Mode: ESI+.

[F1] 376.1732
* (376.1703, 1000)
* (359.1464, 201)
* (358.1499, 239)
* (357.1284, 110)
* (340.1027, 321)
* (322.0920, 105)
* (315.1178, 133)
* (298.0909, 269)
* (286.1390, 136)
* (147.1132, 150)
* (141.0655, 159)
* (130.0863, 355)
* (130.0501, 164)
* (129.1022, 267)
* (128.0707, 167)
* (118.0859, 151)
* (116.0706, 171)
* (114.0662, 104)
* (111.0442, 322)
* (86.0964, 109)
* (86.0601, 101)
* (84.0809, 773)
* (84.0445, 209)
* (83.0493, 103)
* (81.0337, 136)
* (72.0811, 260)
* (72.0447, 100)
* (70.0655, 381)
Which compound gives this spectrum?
[M+H]+ of C15H25N3O8; a weak lead is Leu-Asp-Glu, CC(C)CC(N)C(=O)NC(CC(=O)O)C(=O)NC(CCC(=O)O)C(=O)O or something close to it. A better scan would help confirm this. (p = 0.50). It comes off at 0.3 min.
Candidates for C15H25N3O8 [M+H]+, with the chance of each: Leu-Asp-Glu, CC(C)CC(N)C(=O)NC(CC(=O)O)C(=O)NC(CCC(=O)O)C(=O)O: 0.07; Leu-Glu-Asp, CC(C)CC(N)C(=O)NC(CCC(=O)O)C(=O)NC(CC(=O)O)C(=O)O: 0.06; something else: 0.87

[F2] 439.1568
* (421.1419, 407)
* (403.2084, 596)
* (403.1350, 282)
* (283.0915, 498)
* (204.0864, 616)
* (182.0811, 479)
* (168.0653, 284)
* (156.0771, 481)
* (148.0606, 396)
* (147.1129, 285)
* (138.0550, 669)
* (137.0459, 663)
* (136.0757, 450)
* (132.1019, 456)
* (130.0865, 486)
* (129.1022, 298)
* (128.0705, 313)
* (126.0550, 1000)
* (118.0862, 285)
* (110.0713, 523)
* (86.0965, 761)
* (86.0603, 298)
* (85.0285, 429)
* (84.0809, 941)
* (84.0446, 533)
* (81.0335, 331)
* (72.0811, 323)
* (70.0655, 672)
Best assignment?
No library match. Candidate ion formulas, none certain: C17H23N6O8+ 0.12. Mass differences fit 2 H2O to 403.1350. By mass alone: 110.0713 C5H8N3+, 86.0965 C5H12N+, 84.0809 C5H10N+, 84.0446 C4H6NO+, 70.0655 C4H8N+. It comes off at 0.4 min.

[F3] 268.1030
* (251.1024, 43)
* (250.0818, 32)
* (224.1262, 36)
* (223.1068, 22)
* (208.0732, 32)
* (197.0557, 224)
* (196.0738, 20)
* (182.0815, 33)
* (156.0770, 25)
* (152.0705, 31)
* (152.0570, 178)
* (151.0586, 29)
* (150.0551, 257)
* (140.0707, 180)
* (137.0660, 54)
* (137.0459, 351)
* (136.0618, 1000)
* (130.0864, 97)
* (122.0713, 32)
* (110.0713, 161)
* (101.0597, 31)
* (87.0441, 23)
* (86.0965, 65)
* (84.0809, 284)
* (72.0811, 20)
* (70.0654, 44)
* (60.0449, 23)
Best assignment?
[M+H]+ of C10H13N5O4, probably Adenosine, Nc1ncnc2c1ncn2C1OC(CO)C(O)C1O. Likely class: Purine nucleosides. (p = 0.70). It comes off at 0.4 min.
Candidates for C10H13N5O4 [M+H]+, with the chance of each: Adenosine, Nc1ncnc2c1ncn2C1OC(CO)C(O)C1O: 0.70; something else: 0.30

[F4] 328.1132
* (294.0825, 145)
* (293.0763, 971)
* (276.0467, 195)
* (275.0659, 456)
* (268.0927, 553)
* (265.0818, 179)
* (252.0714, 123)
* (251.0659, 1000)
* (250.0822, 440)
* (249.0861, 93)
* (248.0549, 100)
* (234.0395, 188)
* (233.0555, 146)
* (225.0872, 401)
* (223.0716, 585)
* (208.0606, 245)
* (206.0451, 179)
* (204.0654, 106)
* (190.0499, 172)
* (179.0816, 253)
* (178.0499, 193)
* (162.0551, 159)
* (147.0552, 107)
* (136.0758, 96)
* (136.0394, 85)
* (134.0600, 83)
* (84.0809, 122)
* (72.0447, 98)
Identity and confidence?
Reads as metal adduct ion. (p = 0.56). It comes off at 0.3 min.

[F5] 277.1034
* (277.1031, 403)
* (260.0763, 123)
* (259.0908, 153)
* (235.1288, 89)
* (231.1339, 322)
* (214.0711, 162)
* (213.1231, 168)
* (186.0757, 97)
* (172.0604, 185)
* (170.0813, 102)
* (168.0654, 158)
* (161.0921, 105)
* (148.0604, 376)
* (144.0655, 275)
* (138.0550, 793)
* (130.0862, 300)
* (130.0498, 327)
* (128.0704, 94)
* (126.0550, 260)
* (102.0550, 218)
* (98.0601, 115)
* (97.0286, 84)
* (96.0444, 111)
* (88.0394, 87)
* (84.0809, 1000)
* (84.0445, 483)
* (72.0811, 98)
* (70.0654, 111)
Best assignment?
[M+H]+ of C10H16N2O7; a weak lead is .gamma.-Glutamyl-L-glutamic Acid, NC(CCC(=O)NC(CCC(=O)O)C(=O)O)C(=O)O or something close to it. Likely class: Carboxylic acids and derivatives. (p = 0.69). It comes off at 0.3 min.
Candidates for C10H16N2O7 [M+H]+, with the chance of each: .gamma.-Glutamyl-L-glutamic Acid, NC(CCC(=O)NC(CCC(=O)O)C(=O)O)C(=O)O: 0.36; Glu-glu, NC(CCC(=O)O)C(=O)NC(CCC(=O)O)C(=O)O: 0.06; 2-[(4-amino-1-carboxy-4-oxobutyl)amino]pentanedioic acid, NC(=O)CCC(NC(CCC(=O)O)C(=O)O)C(=O)O: 0.04; something else: 0.54

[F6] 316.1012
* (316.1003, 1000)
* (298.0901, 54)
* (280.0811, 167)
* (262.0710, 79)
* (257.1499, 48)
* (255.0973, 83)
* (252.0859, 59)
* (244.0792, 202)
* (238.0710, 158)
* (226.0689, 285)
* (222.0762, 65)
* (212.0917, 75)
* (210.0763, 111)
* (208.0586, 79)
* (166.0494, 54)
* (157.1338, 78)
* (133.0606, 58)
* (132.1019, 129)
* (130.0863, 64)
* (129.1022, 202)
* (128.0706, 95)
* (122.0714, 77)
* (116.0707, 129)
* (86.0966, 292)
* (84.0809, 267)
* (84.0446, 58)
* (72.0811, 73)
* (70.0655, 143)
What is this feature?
Ion C11H19NNaO8+, likely [M+Na]+ of C11H19NO8; structure open. (p = 0.76). It comes off at 0.4 min.
Candidates for C11H19NO8 [M+Na]+, with the chance of each: N-Acetylmuramic Acid, CC(=O)NC1C(O)OC(CO)C(O)C1OC(C)C(=O)O: 0.18; CC(=O)N(C(=O)C(C)O)C1C(O)OC(CO)C(O)C1O (in silico): 0.03; something else: 0.79

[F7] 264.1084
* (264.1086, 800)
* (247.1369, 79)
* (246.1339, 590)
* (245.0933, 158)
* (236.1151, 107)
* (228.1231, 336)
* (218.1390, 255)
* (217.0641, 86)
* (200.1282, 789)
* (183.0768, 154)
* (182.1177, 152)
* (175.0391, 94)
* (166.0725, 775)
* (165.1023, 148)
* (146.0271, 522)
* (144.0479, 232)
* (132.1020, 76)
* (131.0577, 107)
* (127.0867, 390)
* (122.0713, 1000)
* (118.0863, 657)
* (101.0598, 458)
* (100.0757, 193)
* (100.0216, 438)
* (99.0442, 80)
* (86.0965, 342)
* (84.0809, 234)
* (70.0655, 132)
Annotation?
Ion formula probably C10H18NO7+. A better scan would help confirm this. It comes off at 0.4 min.

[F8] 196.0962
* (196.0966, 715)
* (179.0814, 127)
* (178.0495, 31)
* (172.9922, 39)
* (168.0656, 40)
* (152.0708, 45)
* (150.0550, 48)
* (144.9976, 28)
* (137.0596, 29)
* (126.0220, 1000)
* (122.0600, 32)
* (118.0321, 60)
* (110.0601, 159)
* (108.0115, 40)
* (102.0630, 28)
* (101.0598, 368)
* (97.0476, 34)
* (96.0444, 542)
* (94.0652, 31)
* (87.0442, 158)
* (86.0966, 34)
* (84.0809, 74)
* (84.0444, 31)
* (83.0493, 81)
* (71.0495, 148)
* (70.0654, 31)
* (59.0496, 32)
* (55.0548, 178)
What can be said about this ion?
Peaks explained: 110.0601 C6H8NO+, 101.0598 C5H9O2+, 96.0444 C5H6NO+, 55.0548 C4H7+. Composition C10H14NO3+; not identified further. (p = 0.98). It comes off at 0.4 min.
Candidates for C10H13NO3 [M+H]+, with the chance of each: 5-(4-oxo-1-pyridinyl)pentanoic acid, O=C(O)CCCCn1ccc(=O)cc1: 0.13; something else: 0.87

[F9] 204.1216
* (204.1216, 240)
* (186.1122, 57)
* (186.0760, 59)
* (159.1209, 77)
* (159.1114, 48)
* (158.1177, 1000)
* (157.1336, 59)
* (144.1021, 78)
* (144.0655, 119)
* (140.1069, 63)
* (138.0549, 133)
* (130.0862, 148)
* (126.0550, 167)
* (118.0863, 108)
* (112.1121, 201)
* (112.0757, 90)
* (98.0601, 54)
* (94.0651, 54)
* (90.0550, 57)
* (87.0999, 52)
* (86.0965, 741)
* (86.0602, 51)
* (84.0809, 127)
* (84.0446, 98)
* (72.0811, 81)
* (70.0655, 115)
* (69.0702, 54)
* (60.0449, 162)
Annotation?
Composition C9H18NO4+; not identified further. Likely class: Carboxylic acids and derivatives. A better scan would help confirm this. (p = 0.96). It comes off at 0.4 min.

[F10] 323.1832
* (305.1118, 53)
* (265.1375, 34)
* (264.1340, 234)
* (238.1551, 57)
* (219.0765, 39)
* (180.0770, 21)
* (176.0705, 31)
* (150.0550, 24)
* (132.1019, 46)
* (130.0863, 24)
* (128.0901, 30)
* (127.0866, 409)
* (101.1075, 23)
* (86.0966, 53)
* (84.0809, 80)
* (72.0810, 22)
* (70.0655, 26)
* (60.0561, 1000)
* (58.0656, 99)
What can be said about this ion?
Ion formula probably C14H23N6O3+. (p = 0.58). It comes off at 0.4 min.

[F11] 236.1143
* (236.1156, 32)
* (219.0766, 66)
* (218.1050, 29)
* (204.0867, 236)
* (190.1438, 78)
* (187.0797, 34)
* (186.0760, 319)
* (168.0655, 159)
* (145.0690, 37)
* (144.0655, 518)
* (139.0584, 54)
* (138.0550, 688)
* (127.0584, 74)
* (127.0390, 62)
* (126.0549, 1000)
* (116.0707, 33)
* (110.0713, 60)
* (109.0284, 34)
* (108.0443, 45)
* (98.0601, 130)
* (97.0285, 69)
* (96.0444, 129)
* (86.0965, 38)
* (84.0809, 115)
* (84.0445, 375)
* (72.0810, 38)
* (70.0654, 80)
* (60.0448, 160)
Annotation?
Likely Methyl 2-acetamido-2-deoxy-glucopyranoside, COC1OC(CO)C(O)C(O)C1NC(C)=O or a close isomer (C9H17NO6, [M+H]+). Likely class: Organooxygen compounds. (p = 0.83). It comes off at 0.4 min.
Candidates for C9H17NO6 [M+H]+, with the chance of each: Methyl 2-acetamido-2-deoxy-glucopyranoside, COC1OC(CO)C(O)C(O)C1NC(C)=O: 0.29; COC1OC(CO)C(O)C(NC(C)=O)C1O: 0.04; COC1OC(C(O)CO)C(O)C1NC(C)=O: 0.03; something else: 0.64

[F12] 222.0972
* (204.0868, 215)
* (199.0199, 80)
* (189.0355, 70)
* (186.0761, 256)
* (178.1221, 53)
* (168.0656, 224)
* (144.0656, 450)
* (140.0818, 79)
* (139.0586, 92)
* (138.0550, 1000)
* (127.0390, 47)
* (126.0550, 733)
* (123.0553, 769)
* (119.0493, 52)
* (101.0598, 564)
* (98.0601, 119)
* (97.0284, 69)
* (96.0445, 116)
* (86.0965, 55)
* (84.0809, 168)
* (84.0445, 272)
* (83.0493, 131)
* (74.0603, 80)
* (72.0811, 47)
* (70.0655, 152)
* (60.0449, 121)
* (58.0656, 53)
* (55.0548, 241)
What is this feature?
Fragments: 138.0550 C7H8NO2+, 126.0550 C6H8NO2+. [M+H]+ of C8H15NO6; a weak lead is N-acetylglucosamine, CC(=O)NC1C(O)OC(CO)C(O)C1O or something close to it. Likely class: Organooxygen compounds. (p = 0.59). It comes off at 0.3 min.
Candidates for C8H15NO6 [M+H]+, with the chance of each: N-Acetyl-D-Mannosamine, CC(=O)NC(C=O)C(O)C(O)C(O)CO: 0.11; N-acetylglucosamine, CC(=O)NC1C(O)OC(CO)C(O)C1O: 0.10; CN(C=O)C1C(O)OC(CO)C(O)C1O: 0.07; something else: 0.72

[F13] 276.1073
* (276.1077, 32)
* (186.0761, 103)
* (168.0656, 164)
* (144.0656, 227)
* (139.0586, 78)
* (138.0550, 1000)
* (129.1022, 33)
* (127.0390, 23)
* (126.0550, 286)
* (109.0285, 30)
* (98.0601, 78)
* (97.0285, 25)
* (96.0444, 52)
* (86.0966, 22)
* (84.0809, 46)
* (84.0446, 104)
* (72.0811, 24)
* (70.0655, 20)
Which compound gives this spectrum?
Peaks explained: 186.0761 C8H12NO4+, 168.0656 C8H10NO3+, 144.0656 C6H10NO3+, 138.0550 C7H8NO2+, 126.0550 C6H8NO2+, 84.0446 C4H6NO+. [M+H-H2O]+ of C11H19NO8, probably N-Acetylmuramic Acid, CC(=O)NC1C(O)OC(CO)C(O)C1OC(C)C(=O)O. Likely class: Organooxygen compounds. (p = 0.76). It comes off at 0.4 min.
Candidates, with the chance of each: N-Acetylmuramic Acid, CC(=O)NC1C(O)OC(CO)C(O)C1OC(C)C(=O)O as [M+H-H2O]+: 0.76; CC(O)=NC1C2OCC(O2)C(O)C1OC(C)C(=O)O as [M+H]+: 0.13; something else: 0.11

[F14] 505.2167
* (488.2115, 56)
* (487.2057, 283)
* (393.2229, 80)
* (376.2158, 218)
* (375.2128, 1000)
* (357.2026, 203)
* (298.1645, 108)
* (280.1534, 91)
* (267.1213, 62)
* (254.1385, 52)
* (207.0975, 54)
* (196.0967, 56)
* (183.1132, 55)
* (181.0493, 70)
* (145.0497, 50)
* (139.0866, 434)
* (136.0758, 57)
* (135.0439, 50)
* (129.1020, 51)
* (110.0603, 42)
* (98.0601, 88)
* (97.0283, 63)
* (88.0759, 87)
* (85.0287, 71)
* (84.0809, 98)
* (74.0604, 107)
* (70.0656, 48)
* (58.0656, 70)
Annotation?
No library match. Candidate ion formulas, none certain: C25H33N2O9+ 0.37. Mass differences fit H2O to 487.2057. By mass alone: 88.0759 C4H10NO+, 85.0287 C4H5O2+, 84.0809 C5H10N+, 74.0604 C3H8NO+, 58.0656 C3H8N+. It comes off at 0.3 min.

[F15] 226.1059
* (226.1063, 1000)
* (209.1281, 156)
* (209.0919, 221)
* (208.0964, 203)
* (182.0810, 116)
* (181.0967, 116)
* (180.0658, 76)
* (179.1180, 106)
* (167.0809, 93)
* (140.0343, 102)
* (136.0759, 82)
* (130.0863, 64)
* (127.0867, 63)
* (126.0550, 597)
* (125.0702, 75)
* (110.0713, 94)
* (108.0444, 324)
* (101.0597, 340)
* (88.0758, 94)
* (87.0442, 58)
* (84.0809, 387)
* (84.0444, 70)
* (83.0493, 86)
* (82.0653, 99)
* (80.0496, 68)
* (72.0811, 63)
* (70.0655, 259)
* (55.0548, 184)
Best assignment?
Fragment formulas: 208.0964 C11H14NO3+, 126.0550 C6H8NO2+, 108.0444 C6H6NO+, 101.0597 C5H9O2+, 84.0809 C5H10N+, 70.0655 C4H8N+. Ion C11H16NO4+, likely [M+H]+ of C11H15NO4; structure open. (p = 0.87). It comes off at 0.4 min.

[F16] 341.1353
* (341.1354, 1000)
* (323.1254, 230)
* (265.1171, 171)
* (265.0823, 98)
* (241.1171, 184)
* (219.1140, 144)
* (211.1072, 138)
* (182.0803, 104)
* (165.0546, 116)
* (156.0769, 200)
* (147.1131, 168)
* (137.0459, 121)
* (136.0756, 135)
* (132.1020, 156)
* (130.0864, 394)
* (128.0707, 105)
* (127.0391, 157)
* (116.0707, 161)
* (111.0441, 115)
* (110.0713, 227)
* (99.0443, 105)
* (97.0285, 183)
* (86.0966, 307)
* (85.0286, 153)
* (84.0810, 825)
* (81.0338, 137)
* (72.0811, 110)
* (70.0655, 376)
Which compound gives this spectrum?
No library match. Candidate ion formulas, none certain: C16H17N6O3+ 0.53. Top candidate: [M+H]+ of C16H16N6O3. Mass differences fit H2O to 323.1254. By mass alone: 110.0713 C5H8N3+, 97.0285 C5H5O2+, 86.0966 C5H12N+, 84.0810 C5H10N+, 70.0655 C4H8N+. It comes off at 0.4 min.

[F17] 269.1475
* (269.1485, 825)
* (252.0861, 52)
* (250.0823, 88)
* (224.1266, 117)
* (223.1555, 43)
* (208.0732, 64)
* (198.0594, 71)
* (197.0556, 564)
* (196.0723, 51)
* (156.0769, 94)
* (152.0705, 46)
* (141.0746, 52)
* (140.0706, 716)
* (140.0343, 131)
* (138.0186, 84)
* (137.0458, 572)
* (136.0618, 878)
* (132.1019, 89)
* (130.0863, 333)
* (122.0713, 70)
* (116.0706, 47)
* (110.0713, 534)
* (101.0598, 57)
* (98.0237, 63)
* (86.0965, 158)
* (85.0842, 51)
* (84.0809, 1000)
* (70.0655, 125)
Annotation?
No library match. No confident formula. Mass differences fit CH3NO to 224.1266. By mass alone: 122.0713 C6H8N3+, 110.0713 C5H8N3+, 86.0965 C5H12N+, 84.0809 C5H10N+, 70.0655 C4H8N+. It comes off at 0.4 min.

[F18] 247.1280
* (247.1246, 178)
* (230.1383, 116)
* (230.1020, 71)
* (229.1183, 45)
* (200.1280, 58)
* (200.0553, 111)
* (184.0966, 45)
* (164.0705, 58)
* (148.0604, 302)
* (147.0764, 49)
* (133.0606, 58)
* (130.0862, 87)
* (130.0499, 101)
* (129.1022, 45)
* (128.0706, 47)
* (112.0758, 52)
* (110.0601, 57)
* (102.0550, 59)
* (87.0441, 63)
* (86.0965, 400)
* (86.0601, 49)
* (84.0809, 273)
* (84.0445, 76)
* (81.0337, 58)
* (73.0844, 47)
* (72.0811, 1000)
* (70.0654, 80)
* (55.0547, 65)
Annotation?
Ion C10H19N2O5+, likely [M+H]+ of C10H18N2O5; structure open. A better scan would help confirm this. (p = 0.74). It comes off at 0.4 min.

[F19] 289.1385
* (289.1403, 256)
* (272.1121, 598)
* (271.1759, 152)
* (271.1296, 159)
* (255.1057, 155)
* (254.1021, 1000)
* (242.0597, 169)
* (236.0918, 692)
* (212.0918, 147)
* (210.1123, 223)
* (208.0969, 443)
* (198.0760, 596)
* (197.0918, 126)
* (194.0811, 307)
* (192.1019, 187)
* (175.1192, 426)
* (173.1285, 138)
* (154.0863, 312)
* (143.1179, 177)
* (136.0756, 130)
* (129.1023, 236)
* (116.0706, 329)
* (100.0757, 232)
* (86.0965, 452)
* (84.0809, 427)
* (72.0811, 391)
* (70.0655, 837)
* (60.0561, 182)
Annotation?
Ion formula probably C12H21N2O6+. A better scan would help confirm this. (p = 0.86). It comes off at 0.4 min.

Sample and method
Species: Mus musculus
Instrument: Q Exactive
Preparation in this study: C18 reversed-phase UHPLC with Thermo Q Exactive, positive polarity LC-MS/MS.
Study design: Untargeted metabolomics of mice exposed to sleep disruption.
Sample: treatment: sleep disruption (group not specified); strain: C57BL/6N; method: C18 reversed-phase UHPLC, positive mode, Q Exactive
Dataset: ONR MouseStudy
Tags: Sleep disruption
Accession: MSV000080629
